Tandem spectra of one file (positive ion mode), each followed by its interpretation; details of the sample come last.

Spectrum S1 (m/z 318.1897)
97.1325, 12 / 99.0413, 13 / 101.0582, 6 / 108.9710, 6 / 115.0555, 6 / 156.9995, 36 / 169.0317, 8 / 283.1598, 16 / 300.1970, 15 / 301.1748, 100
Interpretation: Ion formula C15H28NO6+; adduct and structure open. This scan alone may not settle the call. Much of the strong signal is not assigned to this ion. Retention 6 s.

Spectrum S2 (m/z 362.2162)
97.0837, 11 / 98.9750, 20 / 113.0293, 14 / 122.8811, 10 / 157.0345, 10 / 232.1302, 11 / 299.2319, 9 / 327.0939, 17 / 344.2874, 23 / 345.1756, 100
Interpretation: Best ion formula, uncertain: C17H32NO7+. This scan alone may not settle the call. Retention 10 s.

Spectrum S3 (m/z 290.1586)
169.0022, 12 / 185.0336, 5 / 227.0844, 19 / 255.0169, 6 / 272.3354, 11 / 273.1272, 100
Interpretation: Ion formula C13H24NO6+; adduct and structure open. This scan alone may not settle the call. Much of the strong signal is not assigned to this ion. Retention 13 s.

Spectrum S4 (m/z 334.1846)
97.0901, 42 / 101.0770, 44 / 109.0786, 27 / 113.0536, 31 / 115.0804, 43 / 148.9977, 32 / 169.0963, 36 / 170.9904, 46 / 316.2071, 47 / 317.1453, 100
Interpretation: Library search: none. No confident formula. Retention 28 s.

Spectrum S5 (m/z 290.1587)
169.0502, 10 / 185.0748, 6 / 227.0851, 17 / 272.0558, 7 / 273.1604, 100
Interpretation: Ion formula C13H24NO6+; adduct and structure open. This scan alone may not settle the call. Much of the strong signal is not assigned to this ion. Retention 49 s.

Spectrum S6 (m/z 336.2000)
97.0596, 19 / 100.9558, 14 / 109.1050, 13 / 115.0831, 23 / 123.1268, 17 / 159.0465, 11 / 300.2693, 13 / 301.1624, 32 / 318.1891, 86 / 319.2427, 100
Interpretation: Best ion formula, uncertain: C15H30NO7+. Much of the strong signal is not assigned to this ion. Retention 50 s.

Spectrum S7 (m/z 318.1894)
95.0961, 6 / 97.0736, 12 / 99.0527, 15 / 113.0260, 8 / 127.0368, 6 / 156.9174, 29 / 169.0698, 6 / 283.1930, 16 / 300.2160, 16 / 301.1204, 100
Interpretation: Ion formula C15H28NO6+; adduct and structure open. This scan alone may not settle the call. Much of the strong signal is not assigned to this ion. Retention 55 s.

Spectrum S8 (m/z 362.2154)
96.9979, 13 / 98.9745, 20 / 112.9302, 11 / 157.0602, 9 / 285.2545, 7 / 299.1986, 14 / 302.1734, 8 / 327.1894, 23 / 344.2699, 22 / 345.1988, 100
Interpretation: Ion formula C17H32NO7+; adduct and structure open. This scan alone may not settle the call. Much of the strong signal is not assigned to this ion. Retention 59 s.

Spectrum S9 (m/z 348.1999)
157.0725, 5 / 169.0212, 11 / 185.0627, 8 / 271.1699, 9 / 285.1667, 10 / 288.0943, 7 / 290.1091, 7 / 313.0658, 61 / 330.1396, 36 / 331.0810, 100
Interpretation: Best ion formula, uncertain: C16H30NO7+. This scan alone may not settle the call. Much of the strong signal is not assigned to this ion. Retention 63 s.

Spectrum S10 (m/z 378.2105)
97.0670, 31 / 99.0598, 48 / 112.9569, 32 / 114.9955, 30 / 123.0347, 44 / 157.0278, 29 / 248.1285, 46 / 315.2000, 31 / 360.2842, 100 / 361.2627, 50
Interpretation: Best ion formula, uncertain: C17H32NO8+. This scan alone may not settle the call. Much of the strong signal is not assigned to this ion. Retention 79 s.

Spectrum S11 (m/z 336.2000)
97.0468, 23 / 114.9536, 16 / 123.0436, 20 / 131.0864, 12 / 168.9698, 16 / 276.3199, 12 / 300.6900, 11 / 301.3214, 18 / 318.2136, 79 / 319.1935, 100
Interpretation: Best ion formula, uncertain: C15H30NO7+. Another ion of the same compound would help confirm this. Much of the strong signal is not assigned to this ion. Retention 82 s.

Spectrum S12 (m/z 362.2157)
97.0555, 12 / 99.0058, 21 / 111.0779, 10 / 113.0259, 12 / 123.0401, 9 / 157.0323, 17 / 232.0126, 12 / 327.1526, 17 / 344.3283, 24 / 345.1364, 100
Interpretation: Ion formula C17H32NO7+; adduct and structure open. This scan alone may not settle the call. Much of the strong signal is not assigned to this ion. Retention 87 s.

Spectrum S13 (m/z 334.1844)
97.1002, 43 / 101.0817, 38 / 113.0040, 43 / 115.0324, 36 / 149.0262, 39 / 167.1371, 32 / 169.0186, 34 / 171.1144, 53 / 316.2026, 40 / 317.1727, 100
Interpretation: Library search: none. No confident formula. Low-mass fragments fit 101.0817 C3H9N4+. Retention 90 s.

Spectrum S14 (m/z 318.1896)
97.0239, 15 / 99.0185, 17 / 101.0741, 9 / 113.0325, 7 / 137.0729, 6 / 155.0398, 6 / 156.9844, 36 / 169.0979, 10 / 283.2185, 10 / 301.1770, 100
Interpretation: Ion formula C15H28NO6+; adduct and structure open. This scan alone may not settle the call. Much of the strong signal is not assigned to this ion. Retention 93 s.

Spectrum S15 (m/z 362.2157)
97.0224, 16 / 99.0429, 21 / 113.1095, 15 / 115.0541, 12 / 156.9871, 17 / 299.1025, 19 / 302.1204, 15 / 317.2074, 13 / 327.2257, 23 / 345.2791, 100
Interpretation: Ion formula C17H32NO7+; adduct and structure open. This scan alone may not settle the call. Much of the strong signal is not assigned to this ion. Retention 111 s.

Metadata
Organism or sample type: Homo sapiens
Acquired on: LTQ Velos ETD
Sample: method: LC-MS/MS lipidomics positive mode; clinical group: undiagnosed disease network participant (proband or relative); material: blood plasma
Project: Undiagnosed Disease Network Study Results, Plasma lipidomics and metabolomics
